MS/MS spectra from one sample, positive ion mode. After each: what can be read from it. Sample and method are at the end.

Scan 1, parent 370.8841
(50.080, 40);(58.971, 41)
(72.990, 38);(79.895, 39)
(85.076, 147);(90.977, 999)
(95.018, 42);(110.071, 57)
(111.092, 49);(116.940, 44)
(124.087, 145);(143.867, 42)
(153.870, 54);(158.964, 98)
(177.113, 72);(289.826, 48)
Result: Likely inorganic or metal-containing ion. This scan alone may not settle the call. (p = 0.78). Elutes at 496 s.

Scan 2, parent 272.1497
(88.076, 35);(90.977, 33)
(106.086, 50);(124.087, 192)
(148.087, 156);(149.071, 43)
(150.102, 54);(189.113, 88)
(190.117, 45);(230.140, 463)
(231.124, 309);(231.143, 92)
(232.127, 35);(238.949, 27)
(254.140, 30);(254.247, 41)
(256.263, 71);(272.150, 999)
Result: Ion formula probably C14H18N5O+. This ion alone may not settle the call. (p = 0.84). Elutes at 498 s.
Assigned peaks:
  m/z 88.076 C4H10NO+ (loss of C10H8N4)
  m/z 124.087 C6H10N3+ (loss of C8H8N2O)
  m/z 148.087 C8H10N3+ (loss of C6H8N2O)
  m/z 149.071 C8H9N2O+ (loss of C6H9N3)
  m/z 150.102 C8H12N3+ (loss of C6H6N2O)
  m/z 189.113 C10H13N4+ (loss of C4H5NO)
  m/z 230.140 C12H16N5+ (loss of C2H2O)
  m/z 231.124 C12H15N4O+ (loss of C2H3N)
  m/z 254.140 C14H16N5+ (loss of H2O)
  m/z 272.150 precursor

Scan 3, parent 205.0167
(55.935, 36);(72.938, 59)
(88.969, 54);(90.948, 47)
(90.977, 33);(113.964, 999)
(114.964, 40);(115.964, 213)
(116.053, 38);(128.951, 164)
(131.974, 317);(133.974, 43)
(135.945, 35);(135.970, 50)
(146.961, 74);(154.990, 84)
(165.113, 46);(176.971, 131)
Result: Likely inorganic or metal-containing ion. (p = 0.80). Elutes at 503 s.

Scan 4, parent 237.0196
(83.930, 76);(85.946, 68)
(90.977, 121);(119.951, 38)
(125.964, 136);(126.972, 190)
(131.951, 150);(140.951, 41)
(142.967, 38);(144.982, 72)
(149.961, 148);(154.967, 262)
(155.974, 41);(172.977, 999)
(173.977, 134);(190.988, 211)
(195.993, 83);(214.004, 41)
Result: Likely inorganic or metal-containing ion. (p = 0.80). Elutes at 504 s.

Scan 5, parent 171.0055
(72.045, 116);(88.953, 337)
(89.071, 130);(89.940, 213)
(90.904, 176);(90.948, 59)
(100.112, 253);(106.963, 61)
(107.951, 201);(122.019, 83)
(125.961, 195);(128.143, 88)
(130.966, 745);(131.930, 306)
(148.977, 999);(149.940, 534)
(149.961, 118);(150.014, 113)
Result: Likely inorganic or metal-containing ion. (p = 0.80). Elutes at 507 s.

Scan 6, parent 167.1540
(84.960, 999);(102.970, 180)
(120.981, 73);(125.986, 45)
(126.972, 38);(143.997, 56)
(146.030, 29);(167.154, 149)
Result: Ion formula probably C10H19N2+. This spectrum alone may not be enough to confirm it. Some main peaks are unassigned, so the spectrum may be mixed. Elutes at 516 s.

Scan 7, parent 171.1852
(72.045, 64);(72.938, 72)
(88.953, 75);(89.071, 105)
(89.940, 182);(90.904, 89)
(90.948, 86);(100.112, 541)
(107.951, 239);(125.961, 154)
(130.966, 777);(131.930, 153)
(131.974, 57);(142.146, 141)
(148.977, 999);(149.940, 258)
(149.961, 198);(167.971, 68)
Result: Ion formula probably C10H23N2+. This scan alone may not settle the call. Some main peaks are unassigned, so the spectrum may be mixed. Elutes at 523 s.

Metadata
Source: Homo sapiens
Instrument: Q Exactive
Run details: material: blood plasma
Study: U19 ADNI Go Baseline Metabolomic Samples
Keywords: plasma
Accession: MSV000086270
